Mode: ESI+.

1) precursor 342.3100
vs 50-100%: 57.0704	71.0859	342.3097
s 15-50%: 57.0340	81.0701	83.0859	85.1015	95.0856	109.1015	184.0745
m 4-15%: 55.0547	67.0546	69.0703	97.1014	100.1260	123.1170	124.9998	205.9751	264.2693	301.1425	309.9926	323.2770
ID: Fragments with one fitting formula: 123.1170 C9H15+, 109.1015 C8H13+, 97.1014 C7H13+, 95.0856 C7H11+, 85.1015 C6H13+, 83.0859 C6H11+, 81.0701 C6H9+, 71.0859 C5H11+, 69.0703 C5H9+, 67.0546 C5H7+, 57.0704 C4H9+, 57.0340 C3H5O+, 55.0547 C4H7+. Elutes at 6.7 min.

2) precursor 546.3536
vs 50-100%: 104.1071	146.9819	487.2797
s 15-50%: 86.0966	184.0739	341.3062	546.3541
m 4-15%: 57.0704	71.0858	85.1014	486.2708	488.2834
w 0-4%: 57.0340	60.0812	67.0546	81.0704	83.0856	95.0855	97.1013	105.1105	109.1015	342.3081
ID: Ion C26H54NNaO7P+, likely [M+Na]+ of C26H54NO7P; structure open. Confidence 0.98. Elutes at 6.7 min.
Peak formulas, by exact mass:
  57.0704 C4H9+
  71.0858 C5H11+
  85.1014 C6H13+
  86.0966 C5H12N+
  104.1071 C5H14NO+
  146.9819 C2H5NaO4P+
  341.3062 C21H41O3+
  487.2797 C23H45NaO7P+ (C3H9N lost)
  546.3541 C26H54NNaO7P+ precursor

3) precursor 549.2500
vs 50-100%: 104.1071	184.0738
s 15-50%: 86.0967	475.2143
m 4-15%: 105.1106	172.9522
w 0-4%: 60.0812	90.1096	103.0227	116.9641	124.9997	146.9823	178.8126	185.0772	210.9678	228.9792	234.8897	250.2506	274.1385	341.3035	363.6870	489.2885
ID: Fragments with one fitting formula: 104.1071 C5H14NO+, 86.0967 C5H12N+. Elutes at 6.8 min.

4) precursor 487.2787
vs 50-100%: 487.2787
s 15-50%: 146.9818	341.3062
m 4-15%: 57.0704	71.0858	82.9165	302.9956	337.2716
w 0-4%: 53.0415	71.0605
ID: Ion formula probably C23H45NaO7P+. Confidence 0.61. Elutes at 6.8 min.
Peak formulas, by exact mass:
  57.0704 C4H9+
  71.0858 C5H11+
  146.9818 C2H5NaO4P+
  337.2716 C19H38NaO3+
  341.3062 C21H41O3+
  487.2787 C23H45NaO7P+ precursor
Chance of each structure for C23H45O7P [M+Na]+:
  CCCCCCCCCCCCCCCCCC(=O)OCC(O)COP1(=O)OCCO1 (in silico): 6%
  C=COP(=O)(O)OCC(CO)OC(=O)CCCCCCCCCCCCCCCCC: 4%
  not listed: 90%

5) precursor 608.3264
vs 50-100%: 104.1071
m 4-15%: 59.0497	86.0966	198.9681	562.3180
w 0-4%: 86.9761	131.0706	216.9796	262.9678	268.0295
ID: Fragments with one fitting formula: 104.1071 C5H14NO+, 86.0966 C5H12N+, 59.0497 C3H7O+. Elutes at 6.8 min.

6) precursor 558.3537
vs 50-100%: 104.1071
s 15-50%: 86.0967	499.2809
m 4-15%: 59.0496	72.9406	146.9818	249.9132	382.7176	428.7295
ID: Tentatively the lipid LPC 19:1 (C27H54NO7P, [M+Na]+). Confidence 0.94. Elutes at 6.7 min.
Peak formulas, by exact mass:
  59.0496 C3H7O+
  86.0967 C5H12N+
  104.1071 C5H14NO+
  146.9818 C2H5NaO4P+
  499.2809 C24H45NaO7P+ (C3H9N lost)

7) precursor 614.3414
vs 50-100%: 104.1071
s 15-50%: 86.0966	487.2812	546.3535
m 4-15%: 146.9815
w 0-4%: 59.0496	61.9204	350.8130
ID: Fragments with one fitting formula: 104.1071 C5H14NO+, 86.0966 C5H12N+. Elutes at 6.8 min.

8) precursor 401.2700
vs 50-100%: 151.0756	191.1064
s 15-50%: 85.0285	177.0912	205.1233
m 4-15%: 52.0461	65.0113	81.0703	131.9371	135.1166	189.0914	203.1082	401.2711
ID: [M+H]+ of C25H36O4; best candidate, uncertain: 11'-carboxy-gamma-tocotrienol, CC(=CCCC1(C)CCc2cc(O)c(C)c(C)c2O1)CCC=C(C)CCC(=O)O. Confidence 0.51. Elutes at 6.8 min.
Peak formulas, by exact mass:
  81.0703 C6H9+
  85.0285 C4H5O2+
  135.1166 C10H15+
  151.0756 C9H11O2+
  177.0912 C11H13O2+
  189.0914 C12H13O2+
  191.1064 C12H15O2+
  205.1233 C13H17O2+
  401.2711 C25H37O4+ precursor
Chance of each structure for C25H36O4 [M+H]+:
  11'-carboxy-gamma-tocotrienol, CC(=CCCC1(C)CCc2cc(O)c(C)c(C)c2O1)CCC=C(C)CCC(=O)O: 51%
  CCCOC(=O)C(C)=CCCC(C)=CCCC1(C)CCc2cc(O)cc(C)c2O1: 8%
  not listed: 41%

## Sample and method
Source: Mus musculus
Instrument: Q Exactive
Material: caecum
Extract: methanol-water (1:1)
Method: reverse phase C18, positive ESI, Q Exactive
Title: ABX 3D Mouse Plates 1-16
Repository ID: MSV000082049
